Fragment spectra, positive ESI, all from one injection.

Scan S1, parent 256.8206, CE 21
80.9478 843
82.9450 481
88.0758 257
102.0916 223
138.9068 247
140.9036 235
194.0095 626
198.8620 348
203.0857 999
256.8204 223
Unassigned. The spectrum may be mixed. It comes off at 136 s.

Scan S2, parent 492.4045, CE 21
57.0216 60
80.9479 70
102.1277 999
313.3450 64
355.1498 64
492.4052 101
Best ion formula, uncertain: C30H54NO4+. This scan alone may not settle the call. (p = 0.70). It comes off at 136 s.
Fragment ions: 492.4052 C30H54NO4+ precursor; 102.1277 C6H16N+

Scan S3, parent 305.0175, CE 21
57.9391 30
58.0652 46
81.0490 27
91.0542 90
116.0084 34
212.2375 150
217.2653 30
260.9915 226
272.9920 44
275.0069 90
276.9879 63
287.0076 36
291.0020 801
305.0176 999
Likely metal adduct ion. This scan alone may not settle the call. (p = 0.81). It comes off at 138 s.

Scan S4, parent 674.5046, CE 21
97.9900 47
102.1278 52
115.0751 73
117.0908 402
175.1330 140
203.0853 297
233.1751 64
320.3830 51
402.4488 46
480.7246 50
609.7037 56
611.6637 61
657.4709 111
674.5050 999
Tentatively PPG (11), CC(O)COC(C)COC(C)COC(C)COC(C)COC(C)COC(C)COC(C)COC(C)COC(C)COC(C)CO or a related isomer (C33H68O12, [M+NH4]+). (p = 0.63). It comes off at 136 s.
Fragment ions: 674.5050 C33H72NO12+ precursor; 233.1751 C12H25O4+; 203.0853 C16H11+; 175.1330 C9H19O3+; 117.0908 C6H13O2+; 115.0751 C6H11O2+
Candidates for C33H68O12 [M+NH4]+, with the chance of each: 46% PPG (11), CC(O)COC(C)COC(C)COC(C)COC(C)COC(C)COC(C)COC(C)COC(C)COC(C)COC(C)CO; 54% not listed

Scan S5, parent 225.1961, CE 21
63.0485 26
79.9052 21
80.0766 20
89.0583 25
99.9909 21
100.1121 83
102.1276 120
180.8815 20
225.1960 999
[M+H]+ of C13H24N2O; best candidate, uncertain: Dicyclohexylurea, O=C(NC1CCCCC1)NC1CCCCC1. (p = 0.53). It comes off at 136 s.
Fragment ions: 225.1960 C13H25N2O+ precursor; 102.1276 C6H16N+; 100.1121 C6H14N+
Candidates for C13H24N2O [M+H]+, with the chance of each: 53% Dicyclohexylurea, O=C(NC1CCCCC1)NC1CCCCC1; 47% not listed

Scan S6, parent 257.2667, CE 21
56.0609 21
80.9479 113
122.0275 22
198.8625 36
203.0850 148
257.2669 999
Likely inorganic or metal-containing ion. This scan alone may not settle the call. (p = 0.78). It comes off at 137 s.

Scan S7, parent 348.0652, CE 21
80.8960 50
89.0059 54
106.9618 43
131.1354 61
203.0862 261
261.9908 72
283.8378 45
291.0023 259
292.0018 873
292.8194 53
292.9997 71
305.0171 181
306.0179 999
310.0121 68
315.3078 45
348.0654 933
Neutral losses: C3H6 to 306.0179, C4H8 to 292.0018. It comes off at 135 s.

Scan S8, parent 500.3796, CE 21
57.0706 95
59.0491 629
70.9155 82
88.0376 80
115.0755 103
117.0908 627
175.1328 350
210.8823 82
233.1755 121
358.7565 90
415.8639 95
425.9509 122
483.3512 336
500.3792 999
[M+NH4]+ of C24H50O9, probably PPG (8), CC(O)COC(C)COC(C)COC(C)COC(C)COC(C)COC(C)COC(C)CO. Class: Organooxygen compounds. (p = 0.90). It comes off at 137 s.
Fragment ions: 500.3792 C24H54NO9+ precursor; 233.1755 C12H25O4+; 175.1328 C9H19O3+; 117.0908 C6H13O2+; 115.0755 C6H11O2+; 59.0491 C3H7O+; 57.0706 C4H9+
Candidates for C24H50O9 [M+NH4]+, with the chance of each: 90% PPG (8), CC(O)COC(C)COC(C)COC(C)COC(C)COC(C)COC(C)COC(C)CO; 10% not listed

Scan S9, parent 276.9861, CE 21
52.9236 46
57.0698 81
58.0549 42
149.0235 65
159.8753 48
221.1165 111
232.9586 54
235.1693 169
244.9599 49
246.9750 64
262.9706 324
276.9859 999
Likely inorganic or metal-containing ion. This scan alone may not settle the call. (p = 0.78) The spectrum may be mixed. It comes off at 135 s.

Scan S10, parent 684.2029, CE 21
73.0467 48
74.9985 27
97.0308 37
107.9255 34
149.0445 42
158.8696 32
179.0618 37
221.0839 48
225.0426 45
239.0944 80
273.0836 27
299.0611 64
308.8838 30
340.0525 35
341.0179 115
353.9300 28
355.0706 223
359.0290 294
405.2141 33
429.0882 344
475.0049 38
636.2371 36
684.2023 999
Likely siloxane background ion. (p = 0.95). It comes off at 137 s.

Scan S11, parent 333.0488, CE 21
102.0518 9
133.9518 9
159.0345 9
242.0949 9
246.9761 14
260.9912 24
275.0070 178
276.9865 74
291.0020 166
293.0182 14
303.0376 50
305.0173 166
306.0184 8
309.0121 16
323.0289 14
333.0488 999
Likely metal adduct ion. (p = 0.61). It comes off at 136 s.

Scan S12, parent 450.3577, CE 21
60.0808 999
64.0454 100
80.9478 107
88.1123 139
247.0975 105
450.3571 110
Best ion formula, uncertain: C27H48NO4+. (p = 0.81). It comes off at 138 s.
Fragment ions: 450.3571 C27H48NO4+ precursor; 88.1123 C5H14N+; 60.0808 C3H10N+

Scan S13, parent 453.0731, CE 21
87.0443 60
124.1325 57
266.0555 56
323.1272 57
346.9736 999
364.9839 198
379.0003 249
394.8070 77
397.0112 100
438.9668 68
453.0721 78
Likely inorganic or metal-containing ion. (p = 0.80). It comes off at 135 s.

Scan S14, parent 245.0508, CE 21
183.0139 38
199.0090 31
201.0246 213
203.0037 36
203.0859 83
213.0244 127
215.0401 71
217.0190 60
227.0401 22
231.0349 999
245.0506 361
Neutral losses: CH4O to 213.0244. Candidate ion formulas, none certain: C10H14ClN2OS+ 0.73; C9H14N2O2PS+ 0.25. If right, neutral C10H13ClN2OS, [M+H]+. Assuming C10H14ClN2OS+: fragment formulas: 231.0349 C9H12ClN2OS+, 217.0190 C8H10ClN2OS+, 215.0401 C9H12ClN2S+, 213.0244 C9H10ClN2S+, 201.0246 C8H10ClN2S+. It comes off at 135 s.

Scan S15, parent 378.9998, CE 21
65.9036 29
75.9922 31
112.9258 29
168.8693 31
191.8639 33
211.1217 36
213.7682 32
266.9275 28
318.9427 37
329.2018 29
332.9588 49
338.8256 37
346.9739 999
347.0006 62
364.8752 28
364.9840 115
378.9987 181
Likely inorganic or metal-containing ion. (p = 0.80). It comes off at 138 s.

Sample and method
Organism: Homo sapiens; human cytomegalovirus
Acquired on: Thermo Orbitrap Exploris 240
Treatment: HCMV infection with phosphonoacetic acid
Method: positive mode, reversed phase C18
Time: 72 hours post infection
Material: cultured primary fibroblast cells
Strain: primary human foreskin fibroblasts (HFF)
Dose: 100 ug/mL
Title: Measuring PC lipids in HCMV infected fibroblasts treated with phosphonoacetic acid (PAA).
